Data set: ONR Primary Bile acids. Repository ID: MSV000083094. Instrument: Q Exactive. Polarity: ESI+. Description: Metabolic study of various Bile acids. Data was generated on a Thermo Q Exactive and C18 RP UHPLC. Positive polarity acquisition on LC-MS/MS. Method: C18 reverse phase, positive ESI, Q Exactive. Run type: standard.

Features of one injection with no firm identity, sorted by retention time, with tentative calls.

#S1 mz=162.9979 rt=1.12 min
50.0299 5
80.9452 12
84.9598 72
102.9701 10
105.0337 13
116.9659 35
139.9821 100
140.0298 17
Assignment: Reads as inorganic or metal-containing ion. This scan alone may not settle the call.

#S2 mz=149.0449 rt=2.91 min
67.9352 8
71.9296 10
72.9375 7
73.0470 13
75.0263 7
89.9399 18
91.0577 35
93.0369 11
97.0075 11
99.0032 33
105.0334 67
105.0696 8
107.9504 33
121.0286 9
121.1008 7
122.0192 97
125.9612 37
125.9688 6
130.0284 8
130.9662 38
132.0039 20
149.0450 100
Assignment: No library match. No formula scored well.

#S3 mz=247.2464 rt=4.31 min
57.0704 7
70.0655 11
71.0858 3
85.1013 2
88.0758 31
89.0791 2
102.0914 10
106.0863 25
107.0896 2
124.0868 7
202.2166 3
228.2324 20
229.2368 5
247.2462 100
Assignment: Best ion formula, uncertain: C14H32NO2+. What was isolated is the M+1 isotope of that ion.

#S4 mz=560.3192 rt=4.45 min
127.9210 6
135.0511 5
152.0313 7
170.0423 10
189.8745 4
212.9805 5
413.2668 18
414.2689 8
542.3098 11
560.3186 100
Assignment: [M+Na]+ of C29H47NO8; a weak lead is Glu-CA, CC(CCC(=O)NC(CCC(=O)O)C(=O)O)C1CCC2C3C(O)CC4CC(O)CCC4(C)C3CC(O)C12C or something close to it. Class: Steroids and steroid derivatives.
Chance of each structure for C29H47NO8 [M+Na]+: Glu-CA, CC(CCC(=O)NC(CCC(=O)O)C(=O)O)C1CCC2C3C(O)CC4CC(O)CCC4(C)C3CC(O)C12C: 20% | CC(CCC(=O)O)C1CCC2C3C(O)CC4CC(OC(=O)CCC(N)C(=O)O)CCC4(C)C3CC(O)C12C: 9% | CC(CCC(=O)NC(CCC(=O)O)C(=O)O)C1CCC2C3CCC4CC(O)CCC4(CO)C3CC(O)C12C (in silico): 3% | something else: 68%
Assigned peaks: 560.3186: precursor | 542.3098: C29H45NNaO7+ | 413.2668: C24H38NaO4+ | 170.0423: C5H9NNaO4+ | 152.0313: C5H7NNaO3+

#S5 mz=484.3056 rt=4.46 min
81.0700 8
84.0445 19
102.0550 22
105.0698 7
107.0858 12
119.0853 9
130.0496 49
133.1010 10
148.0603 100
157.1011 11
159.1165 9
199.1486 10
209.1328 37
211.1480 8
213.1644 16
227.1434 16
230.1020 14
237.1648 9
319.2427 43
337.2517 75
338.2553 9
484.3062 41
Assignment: Best ion formula, uncertain: C29H42NO5+. Class: Steroids and steroid derivatives.
Assigned peaks: 484.3062: precursor | 337.2517: C24H33O+ | 319.2427: C24H31+ | 237.1648: C18H21+ | 230.1020: C10H16NO5+ | 227.1434: C16H19O+ | 213.1644: C16H21+ | 211.1480: C16H19+ | 209.1328: C16H17+ | 199.1486: C15H19+ | 159.1165: C12H15+ | 157.1011: C12H13+ | 148.0603: C5H10NO4+ | 133.1010: C10H13+ | 130.0496: C5H8NO3+ | 119.0853: C9H11+ | 107.0858: C8H11+ | 105.0698: C8H9+ | 102.0550: C4H8NO2+ | 84.0445: C4H6NO+ | 81.0700: C6H9+

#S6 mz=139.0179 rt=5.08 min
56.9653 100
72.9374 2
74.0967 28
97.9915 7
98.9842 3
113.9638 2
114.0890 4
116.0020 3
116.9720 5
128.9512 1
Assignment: Reads as inorganic or metal-containing ion.

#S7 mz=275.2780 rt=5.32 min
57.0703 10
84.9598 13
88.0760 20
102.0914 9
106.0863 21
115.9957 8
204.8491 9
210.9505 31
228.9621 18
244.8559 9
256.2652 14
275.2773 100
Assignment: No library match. No formula scored well.

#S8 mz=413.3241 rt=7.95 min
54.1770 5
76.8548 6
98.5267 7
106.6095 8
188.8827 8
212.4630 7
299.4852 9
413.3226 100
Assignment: The ion is C22H46NaO5+. Another ion of the same compound would help confirm this.
